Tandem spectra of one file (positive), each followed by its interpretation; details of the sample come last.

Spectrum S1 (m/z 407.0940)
89.0590; I=94 = C4H9O2+
107.0823; I=87
109.0273; I=54 = C6H5O2+
185.0416; I=116 = C6H10NaO5+
215.9711; I=45
245.0424; I=999 = C11H10NaO5+ (loss of C6H10O5)
245.0768; I=67 = C12H14NaO4+ (loss of C5H6O6)
285.9856; I=116
407.0957; I=331 = C17H20NaO10+ precursor
Result: Ion formula probably C17H20NaO10+. Another ion of the same compound would help confirm this. Confidence 0.53. Eluted at 2.8 min.

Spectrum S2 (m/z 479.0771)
90.9784; I=78
93.0693; I=123 = C7H9+
103.0363; I=89
131.0334; I=72 = C5H7O4+
153.0212; I=83
165.0229; I=97
195.0310; I=80
303.0487; I=999 = C15H11O7+ (loss of C6H8O6)
304.0529; I=233
305.0944; I=89
Result: [M+H]+ of C21H18O13; a weak lead is Quercetin-3-O-glucuronide, O=C(O)C1OC(Oc2c(-c3ccc(O)c(O)c3)oc3cc(O)cc(O)c3c2=O)C(O)C(O)C1O or something close to it. Class: Flavonoids. Confidence 0.60. Eluted at 2.9 min.
Candidates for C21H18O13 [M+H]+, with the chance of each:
- Quercetin-3-O-glucuronide, O=C(O)C1OC(Oc2c(-c3ccc(O)c(O)c3)oc3cc(O)cc(O)c3c2=O)C(O)C(O)C1O: 0.19
- something else: 0.81

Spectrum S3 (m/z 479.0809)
59.0596; I=83
85.0318; I=97
97.0281; I=79 = C5H5O2+
113.0244; I=101
229.0484; I=93 = C13H9O4+
255.1108; I=115
303.0484; I=999 = C15H11O7+ (loss of C6H8O6)
304.0547; I=175
305.0513; I=117
453.9857; I=66
Result: [M+H]+ of C21H18O13; a weak lead is Quercetin-3-O-glucuronide, O=C(O)C1OC(Oc2c(-c3ccc(O)c(O)c3)oc3cc(O)cc(O)c3c2=O)C(O)C(O)C1O or something close to it. Class: Flavonoids. Confidence 0.56. Eluted at 2.9 min.
Candidates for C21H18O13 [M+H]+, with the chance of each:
- Quercetin-3-O-glucuronide, O=C(O)C1OC(Oc2c(-c3ccc(O)c(O)c3)oc3cc(O)cc(O)c3c2=O)C(O)C(O)C1O: 0.56
- something else: 0.44

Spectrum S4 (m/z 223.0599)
45.0328; I=176 = C2H5O+ (loss of C9H6O4)
81.0325; I=213 = C5H5O+ (loss of C6H6O4)
91.0542; I=164 = C7H7+ (loss of C4H4O5)
105.0461; I=139
107.0107; I=173
107.0486; I=261 = C7H7O+ (loss of C4H4O4)
121.0403; I=160
137.0230; I=365 = C7H5O3+ (loss of C4H6O2)
163.0392; I=777 = C9H7O3+ (loss of C2H4O2)
177.0528; I=999
Result: C11H11O5+; most likely C11H10O5 as [M+H]+. No structure assigned. Confidence 0.93. Eluted at 3.1 min.

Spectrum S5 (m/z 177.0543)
67.0199; I=138
81.0336; I=157 = C5H5O+ (loss of C5H4O2)
109.0268; I=132
118.0893; I=106
121.0656; I=123 = C8H9O+ (loss of C2O2)
131.0487; I=163 = C9H7O+ (loss of CH2O2)
135.0451; I=106
137.0237; I=999 = C7H5O3+ (loss of C3H4)
138.0251; I=142
177.0543; I=768 = C10H9O3+ precursor
Result: C10H9O3+; most likely C10H8O3 as [M+H]+. No structure assigned. This scan alone may not settle the call. Confidence 0.85. Eluted at 3.1 min.
Candidates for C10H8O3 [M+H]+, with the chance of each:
- 4-(furan-3-yl)-5-methylfuran-2-carbaldehyde, Cc1oc(C=O)cc1-c1ccoc1: 0.28
- 4-hydroxy-2-prop-2-ynoxybenzaldehyde, C#CCOc1cc(O)ccc1C=O: 0.07
- 7-Hydroxy-2-methyl-4H-chromen-4-one, Cc1cc(=O)c2ccc(O)cc2o1: 0.04
- 8-Hydroxy-2-methyl-4H-1-benzopyran-4-one, Cc1cc(=O)c2cccc(O)c2o1: 0.03
- something else: 0.58

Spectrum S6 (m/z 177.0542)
55.0179; I=315 = C3H3O+ (loss of C7H6O2)
81.0328; I=332 = C5H5O+ (loss of C5H4O2)
109.0301; I=195
121.0285; I=122 = C7H5O2+ (loss of C3H4O)
121.0642; I=114 = C8H9O+ (loss of C2O2)
121.0872; I=109
137.0235; I=999 = C7H5O3+ (loss of C3H4)
138.0283; I=129
149.0610; I=348
177.0544; I=835 = C10H9O3+ precursor
Result: C10H9O3+; most likely C10H8O3 as [M+H]+. No structure assigned. This scan alone may not settle the call. Confidence 0.85. Eluted at 3.1 min.
Candidates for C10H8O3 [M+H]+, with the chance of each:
- 5-hydroxy-2-methylchromone, Cc1cc(=O)c2c(O)cccc2o1: 0.14
- 8-Hydroxy-2-methyl-4H-1-benzopyran-4-one, Cc1cc(=O)c2cccc(O)c2o1: 0.04
- 7-Hydroxy-2-methyl-4H-chromen-4-one, Cc1cc(=O)c2ccc(O)cc2o1: 0.03
- something else: 0.79

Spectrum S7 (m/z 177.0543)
53.0415; I=134
81.0334; I=73 = C5H5O+ (loss of C5H4O2)
95.0834; I=54
108.0213; I=54
109.0298; I=138
121.0655; I=108 = C8H9O+ (loss of C2O2)
131.0492; I=60 = C9H7O+ (loss of CH2O2)
137.0235; I=999 = C7H5O3+ (loss of C3H4)
138.0250; I=115
177.0542; I=298 = C10H9O3+ precursor
Result: C10H9O3+; most likely C10H8O3 as [M+H]+. No structure assigned. This scan alone may not settle the call. Confidence 0.84. Eluted at 3.1 min.
Candidates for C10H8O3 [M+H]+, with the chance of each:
- 5-hydroxy-2-methylchromone, Cc1cc(=O)c2c(O)cccc2o1: 0.14
- 8-Hydroxy-2-methyl-4H-1-benzopyran-4-one, Cc1cc(=O)c2cccc(O)c2o1: 0.04
- 7-Hydroxy-2-methyl-4H-chromen-4-one, Cc1cc(=O)c2ccc(O)cc2o1: 0.03
- something else: 0.79

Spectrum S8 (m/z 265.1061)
79.0533; I=122 = C6H7+ (loss of C8H10O5)
91.0539; I=86 = C7H7+ (loss of C7H10O5)
103.0529; I=109 = C8H7+ (loss of C6H10O5)
121.0646; I=186 = C8H9O+ (loss of C6H8O4)
135.0440; I=67 = C8H7O2+ (loss of C6H10O3)
163.0392; I=70 = C9H7O3+ (loss of C5H10O2)
177.0543; I=999 = C10H9O3+ (loss of C4H8O2)
178.0580; I=87
205.0490; I=223 = C11H9O4+ (loss of C3H8O)
223.0583; I=66 = C11H11O5+ (loss of C3H6)
Result: C14H17O5+; most likely C14H16O5 as [M+H]+. No structure assigned. Confidence 0.89. Eluted at 3.3 min.

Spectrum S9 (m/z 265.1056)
77.0382; I=130 = C6H5+ (loss of C8H12O5)
103.0524; I=104
107.0493; I=105 = C7H7O+ (loss of C7H10O4)
121.0648; I=354 = C8H9O+ (loss of C6H8O4)
163.0386; I=111 = C9H7O3+ (loss of C5H10O2)
177.0540; I=999 = C10H9O3+ (loss of C4H8O2)
178.0592; I=123
205.0491; I=291 = C11H9O4+ (loss of C3H8O)
206.0531; I=144
223.0596; I=115 = C11H11O5+ (loss of C3H6)
Result: C14H17O5+; most likely C14H16O5 as [M+H]+. No structure assigned. Confidence 0.89. Eluted at 3.3 min.

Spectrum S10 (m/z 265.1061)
77.0377; I=126 = C6H5+ (loss of C8H12O5)
103.0536; I=113 = C8H7+ (loss of C6H10O5)
105.0444; I=99
107.0500; I=100 = C7H7O+ (loss of C7H10O4)
121.0643; I=260 = C8H9O+ (loss of C6H8O4)
135.0443; I=91 = C8H7O2+ (loss of C6H10O3)
163.0381; I=112 = C9H7O3+ (loss of C5H10O2)
177.0540; I=999 = C10H9O3+ (loss of C4H8O2)
178.0560; I=129
205.0508; I=252 = C11H9O4+ (loss of C3H8O)
Result: C14H17O5+; most likely C14H16O5 as [M+H]+. No structure assigned. Confidence 0.88. Eluted at 3.3 min.

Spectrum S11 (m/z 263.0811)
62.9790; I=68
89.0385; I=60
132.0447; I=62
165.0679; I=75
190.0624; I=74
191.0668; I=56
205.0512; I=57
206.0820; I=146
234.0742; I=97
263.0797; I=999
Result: Ion formula probably C16H11N2O2+. Eluted at 3.9 min.

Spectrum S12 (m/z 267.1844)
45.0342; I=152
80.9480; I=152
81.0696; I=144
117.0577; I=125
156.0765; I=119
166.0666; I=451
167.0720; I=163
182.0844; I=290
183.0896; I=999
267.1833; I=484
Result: The ion is C18H23N2+. This scan alone may not settle the call. Eluted at 4.8 min.

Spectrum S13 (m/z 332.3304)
67.0559; I=79
79.0525; I=72
91.0559; I=180
98.9835; I=217
111.0843; I=121
119.0859; I=999 = C9H11+
120.0897; I=77
128.9556; I=127
212.2375; I=149 = C14H30N+ (loss of C9H12)
332.3330; I=81 = C23H42N+ precursor
Result: Ion formula probably C23H42N+. Confidence 0.88. Eluted at 5.2 min.

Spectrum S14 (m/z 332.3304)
45.0526; I=156
57.0696; I=122 = C4H9+
79.0449; I=156
91.0561; I=154
98.9848; I=201
116.0550; I=98
119.0849; I=999 = C9H11+
120.0887; I=98
213.9674; I=90
332.3283; I=267 = C23H42N+ precursor
Result: Ion formula probably C23H42N+. Confidence 0.64. Eluted at 5.2 min.

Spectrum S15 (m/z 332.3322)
58.0657; I=81 = C3H8N+
77.0366; I=79
78.0465; I=115 = C6H6+•
91.0542; I=297 = C7H7+
115.0577; I=139
119.0854; I=999 = C9H11+
164.0219; I=93
184.0300; I=83
212.2350; I=81
332.3329; I=97 = C23H42N+ precursor
Result: [M]+ of C23H42N; a weak lead is dodecyl-[(4-ethylphenyl)methyl]-dimethylazanium, CCCCCCCCCCCC[N+](C)(C)Cc1ccc(CC)cc1 or something close to it. This scan alone may not settle the call. Confidence 0.60. Eluted at 5.2 min.
Candidates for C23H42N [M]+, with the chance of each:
- dodecyl-[(4-ethylphenyl)methyl]-dimethylazanium, CCCCCCCCCCCC[N+](C)(C)Cc1ccc(CC)cc1: 0.60
- something else: 0.40

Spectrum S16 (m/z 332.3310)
48.9492; I=76
58.0643; I=92 = C3H8N+
94.0671; I=83
116.9966; I=94
117.0691; I=107 = C9H9+
119.0857; I=999 = C9H11+
131.0883; I=89
223.0508; I=94
240.1408; I=85
264.9291; I=105
Result: Ion formula probably C23H42N+. Confidence 0.82. Eluted at 5.2 min.

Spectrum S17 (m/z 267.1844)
55.0547; I=88 = C4H7+
139.0549; I=117 = C11H7+ (loss of C7H16N2)
142.0648; I=82 = C10H8N+ (loss of C8H15N)
143.0665; I=82
166.0647; I=171 = C12H8N+ (loss of C6H15N)
167.0720; I=336 = C12H9N+•
182.0825; I=578 = C12H10N2+•
183.0910; I=999 = C12H11N2+ (loss of C6H12)
184.0972; I=174
267.1853; I=491 = C18H23N2+ precursor
Result: C18H23N2+; most likely C18H22N2 as [M+H]+. No structure assigned. Confidence 0.89. Eluted at 5.2 min.

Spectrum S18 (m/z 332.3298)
57.0726; I=77
58.0663; I=70
91.0547; I=264 = C7H7+
98.9738; I=56
115.0538; I=70
118.9165; I=59
119.0854; I=999 = C9H11+
120.0892; I=100
215.2581; I=74
332.3276; I=150 = C23H42N+ precursor
Result: [M]+ of C23H42N; a weak lead is dodecyl-[(4-ethylphenyl)methyl]-dimethylazanium, CCCCCCCCCCCC[N+](C)(C)Cc1ccc(CC)cc1 or something close to it. Class: Benzene and substituted derivatives. This scan alone may not settle the call. Confidence 0.67. Eluted at 5.3 min.
Candidates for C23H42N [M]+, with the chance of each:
- dodecyl-[(4-ethylphenyl)methyl]-dimethylazanium, CCCCCCCCCCCC[N+](C)(C)Cc1ccc(CC)cc1: 0.67
- something else: 0.33

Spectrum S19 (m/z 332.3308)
58.0763; I=87
77.0375; I=225 = C6H5+
91.0529; I=288 = C7H7+
98.9840; I=97
117.0734; I=86
119.0845; I=999 = C9H11+
120.0917; I=109
131.0627; I=89
212.2464; I=152
332.3322; I=253 = C23H42N+ precursor
Result: Ion formula probably C23H42N+. Confidence 0.88. Eluted at 5.3 min.

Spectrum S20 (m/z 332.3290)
90.9760; I=83
91.0528; I=78
92.0562; I=103
98.9837; I=217
103.0556; I=85
117.0699; I=117 = C9H9+
119.0858; I=999 = C9H11+
157.0843; I=85
256.0629; I=100
332.3298; I=225 = C23H42N+ precursor
Result: Ion formula probably C23H42N+. This scan alone may not settle the call. Confidence 0.86. Eluted at 5.3 min.

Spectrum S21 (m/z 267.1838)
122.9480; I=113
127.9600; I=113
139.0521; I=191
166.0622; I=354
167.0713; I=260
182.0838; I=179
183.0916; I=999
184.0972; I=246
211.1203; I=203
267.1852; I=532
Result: C18H23N2+; most likely C18H22N2 as [M+H]+. No structure assigned. Eluted at 5.4 min.

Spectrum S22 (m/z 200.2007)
55.0555; I=145
57.0701; I=412 = C4H9+ (loss of C8H17NO)
69.0687; I=84 = C5H9+ (loss of C7H17NO)
71.0860; I=150 = C5H11+ (loss of C7H15NO)
81.0690; I=72 = C6H9+ (loss of C6H17NO)
88.0761; I=197 = C4H10NO+ (loss of C8H16)
88.1052; I=106
95.0869; I=114
102.0918; I=561 = C5H12NO+ (loss of C7H14)
200.2008; I=999 = C12H26NO+ precursor
Result: Likely Dodecanamide, CCCCCCCCCCCC(N)=O or a close isomer (C12H25NO, [M+H]+). Class: Fatty Acyls. Confidence 0.77. Eluted at 6.3 min.
Candidates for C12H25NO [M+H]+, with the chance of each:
- Dodecanamide, CCCCCCCCCCCC(N)=O: 0.77
- something else: 0.23

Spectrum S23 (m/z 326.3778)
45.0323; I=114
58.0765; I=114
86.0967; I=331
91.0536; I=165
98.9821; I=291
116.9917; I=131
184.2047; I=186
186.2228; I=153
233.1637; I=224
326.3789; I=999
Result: Ion formula probably C22H48N+. Eluted at 6.4 min.

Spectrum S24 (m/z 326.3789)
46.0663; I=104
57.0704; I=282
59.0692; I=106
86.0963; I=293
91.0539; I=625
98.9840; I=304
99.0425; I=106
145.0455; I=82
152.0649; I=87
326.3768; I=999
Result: Ion formula probably C22H48N+. This scan alone may not settle the call. Eluted at 6.4 min.

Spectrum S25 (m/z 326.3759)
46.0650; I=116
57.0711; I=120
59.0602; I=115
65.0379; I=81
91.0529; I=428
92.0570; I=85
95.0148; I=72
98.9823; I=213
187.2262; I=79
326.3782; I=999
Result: The ion is C22H48N+. This scan alone may not settle the call. Eluted at 6.5 min.

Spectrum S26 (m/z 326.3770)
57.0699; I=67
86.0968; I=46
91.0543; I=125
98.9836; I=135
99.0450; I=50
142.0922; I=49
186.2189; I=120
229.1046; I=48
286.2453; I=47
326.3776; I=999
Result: Ion formula probably C22H48N+. Eluted at 6.5 min.

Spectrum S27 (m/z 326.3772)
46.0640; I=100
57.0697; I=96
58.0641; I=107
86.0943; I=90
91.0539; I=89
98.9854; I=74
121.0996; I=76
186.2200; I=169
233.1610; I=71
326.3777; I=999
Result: The ion is C22H48N+. Eluted at 6.5 min.

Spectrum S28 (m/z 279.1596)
57.0706; I=454 = C4H9+
83.0855; I=66 = C6H11+ (loss of C10H12O4)
85.0273; I=66 = C4H5O2+ (loss of C12H18O2)
106.0482; I=73
121.0277; I=190 = C7H5O2+ (loss of C9H18O2)
137.0797; I=78 = C5H13O4+ (loss of C11H10)
149.0228; I=999 = C8H5O3+ (loss of C8H18O)
149.0415; I=140
150.0280; I=99
202.0485; I=128
Result: C16H23O4+; most likely C16H22O4 as [M+H]+. No structure assigned. Class: Benzene and substituted derivatives. Confidence 0.88. Eluted at 6.5 min.
Candidates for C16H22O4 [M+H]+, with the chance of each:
- Dibutyl phthalate, CCCCOC(=O)c1ccccc1C(=O)OCCCC: 0.22
- Diisobutyl phthalate, CC(C)COC(=O)c1ccccc1C(=O)OCC(C)C: 0.06
- Butyl isobutyl phthalate, CCCCOC(=O)c1ccccc1C(=O)OCC(C)C: 0.04
- Octyl hydrogen phthalate, CCCCCCCCOC(=O)c1ccccc1C(=O)O: 0.03
- something else: 0.65

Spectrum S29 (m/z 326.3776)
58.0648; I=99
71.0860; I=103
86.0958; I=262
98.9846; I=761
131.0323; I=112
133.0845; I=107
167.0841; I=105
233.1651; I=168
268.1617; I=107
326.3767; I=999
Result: The ion is C22H48N+. This scan alone may not settle the call. Eluted at 6.7 min.

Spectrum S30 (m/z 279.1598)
57.0695; I=136 = C4H9+
59.0474; I=66
121.0273; I=178 = C7H5O2+ (loss of C9H18O2)
122.0309; I=76
135.0975; I=76
148.0485; I=106
149.0228; I=999 = C8H5O3+ (loss of C8H18O)
150.0257; I=124
153.0732; I=77
201.0512; I=156
Result: C16H23O4+; most likely C16H22O4 as [M+H]+. No structure assigned. Class: Benzene and substituted derivatives. Confidence 0.86. Eluted at 6.7 min.
Candidates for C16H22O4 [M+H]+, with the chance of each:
- Dibutyl phthalate, CCCCOC(=O)c1ccccc1C(=O)OCCCC: 0.21
- Diisobutyl phthalate, CC(C)COC(=O)c1ccccc1C(=O)OCC(C)C: 0.14
- something else: 0.65

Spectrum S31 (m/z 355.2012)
79.0552; I=98 = C6H7+
80.9490; I=69
84.0809; I=103 = C5H10N+
86.0961; I=999 = C5H12N+
87.0278; I=67
91.0549; I=620 = C7H7+
199.0915; I=80
220.9295; I=106
263.1369; I=83 = C14H19N2O3+ (loss of C7H8)
355.2030; I=160 = C21H27N2O3+ precursor
Result: The ion is C21H27N2O3+. This scan alone may not settle the call. Confidence 0.93. Eluted at 7.0 min.

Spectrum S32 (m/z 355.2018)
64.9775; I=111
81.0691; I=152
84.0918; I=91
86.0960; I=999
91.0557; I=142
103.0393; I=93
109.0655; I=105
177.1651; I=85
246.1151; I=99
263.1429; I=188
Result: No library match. No confident formula. Fragments with one fitting formula: 109.0655 C7H9O+, 103.0393 C4H7O3+, 86.0960 C5H12N+. Eluted at 7.6 min.

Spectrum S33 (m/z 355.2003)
84.0804; I=72 = C5H10N+
86.0970; I=617 = C5H12N+
87.0926; I=100 = C4H11N2+
91.0536; I=999 = C7H7+
160.0771; I=74
247.1458; I=100
264.1311; I=93
272.8824; I=79
297.2613; I=76
355.2013; I=196 = C21H27N2O3+ precursor
Result: Ion formula probably C21H27N2O3+. This scan alone may not settle the call. Confidence 0.87. Eluted at 8.7 min.

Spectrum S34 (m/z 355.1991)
45.0330; I=154 = C2H5O+
86.0958; I=999 = C5H12N+
91.0535; I=390 = C7H7+
95.0831; I=102
144.0810; I=112 = C10H10N+
178.0857; I=191 = C10H12NO2+ (loss of C11H15NO)
228.1238; I=110 = C14H16N2O+•
245.0762; I=102
248.1518; I=89
355.2027; I=216 = C21H27N2O3+ precursor
Result: Ion formula probably C21H27N2O3+. This scan alone may not settle the call. Confidence 0.65. Eluted at 9.5 min.

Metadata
Sample origin: Nepenthes x ventrata
Mass spectrometer: Bruker Daltonics maXis series
Sample metadata: extract: non-polar (MTBE); method: diluted 1:10 injection, positive mode; material: leaf blade; time: 72 h; treatment: fed Drosophila melanogaster
Study: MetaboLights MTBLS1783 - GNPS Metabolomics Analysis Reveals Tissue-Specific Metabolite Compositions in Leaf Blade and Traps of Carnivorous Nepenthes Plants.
Keywords: GNPS Metabolomics MetaboLights
Accession: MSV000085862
